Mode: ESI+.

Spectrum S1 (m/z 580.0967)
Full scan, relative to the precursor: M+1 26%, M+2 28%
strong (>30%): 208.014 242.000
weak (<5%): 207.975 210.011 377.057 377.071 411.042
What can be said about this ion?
Tentative formulas, best first: C28H23NO11P+ 0.21. It comes off at 252 s.

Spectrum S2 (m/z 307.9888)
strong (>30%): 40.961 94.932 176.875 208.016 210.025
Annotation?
Reads as inorganic or metal-containing ion. (p = 0.80). It comes off at 253 s.

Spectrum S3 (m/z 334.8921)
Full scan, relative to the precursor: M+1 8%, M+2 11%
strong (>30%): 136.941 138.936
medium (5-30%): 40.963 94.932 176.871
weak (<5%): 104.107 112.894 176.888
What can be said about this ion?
Reads as inorganic or metal-containing ion. (p = 0.80). It comes off at 253 s.

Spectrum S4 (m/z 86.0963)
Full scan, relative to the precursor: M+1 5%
strong (>30%): 41.039 [C3H5+] 43.055 [C3H7+] 44.052
medium (5-30%): 41.028 56.049 [C3H6N+] 70.065 [C4H8N+]
What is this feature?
The ion is C5H12N+. Possibly formed in the source. (p = 1.00). It comes off at 253 s.

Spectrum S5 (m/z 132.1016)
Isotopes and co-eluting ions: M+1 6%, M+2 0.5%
strong (>30%): 41.039 [C3H5+] 43.055 [C3H7+] 44.049 [C2H6N+]
medium (5-30%): 86.097 [C5H12N+]
What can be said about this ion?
[M+H]+ of C6H13NO2; a weak lead is Isoleucine, CCC(C)C(N)C(=O)O or something close to it. Class: Carboxylic acids and derivatives. (p = 0.55). It comes off at 253 s.
Structure candidates for C6H13NO2 [M+H]+, most likely first: 55% Isoleucine, CCC(C)C(N)C(=O)O; 16% Leucine, CC(C)CC(N)C(=O)O; 29% something else

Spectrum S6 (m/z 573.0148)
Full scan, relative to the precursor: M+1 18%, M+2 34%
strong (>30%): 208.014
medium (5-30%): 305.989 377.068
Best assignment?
Tentative formulas, best first: C21H17O17S+ 0.09. It comes off at 254 s.

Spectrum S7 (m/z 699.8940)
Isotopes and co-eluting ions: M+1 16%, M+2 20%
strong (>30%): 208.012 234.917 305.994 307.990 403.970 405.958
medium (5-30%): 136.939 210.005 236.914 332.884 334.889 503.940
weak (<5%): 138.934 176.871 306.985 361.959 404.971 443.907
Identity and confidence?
Reads as inorganic or metal-containing ion. (p = 0.80). It comes off at 254 s.

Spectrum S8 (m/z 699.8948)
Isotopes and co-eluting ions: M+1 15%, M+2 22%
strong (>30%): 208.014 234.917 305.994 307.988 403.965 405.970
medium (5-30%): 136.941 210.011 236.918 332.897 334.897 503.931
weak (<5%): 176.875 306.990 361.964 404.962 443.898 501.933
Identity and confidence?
Reads as inorganic or metal-containing ion. (p = 0.80). It comes off at 254 s.

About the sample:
Sample origin: Homo sapiens
Mass spectrometer: ABI Sciex 6600 TripleTOF
Strain: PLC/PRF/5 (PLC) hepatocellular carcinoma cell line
Material: Cultured cells
Genotype: circLARP2 knockout
Run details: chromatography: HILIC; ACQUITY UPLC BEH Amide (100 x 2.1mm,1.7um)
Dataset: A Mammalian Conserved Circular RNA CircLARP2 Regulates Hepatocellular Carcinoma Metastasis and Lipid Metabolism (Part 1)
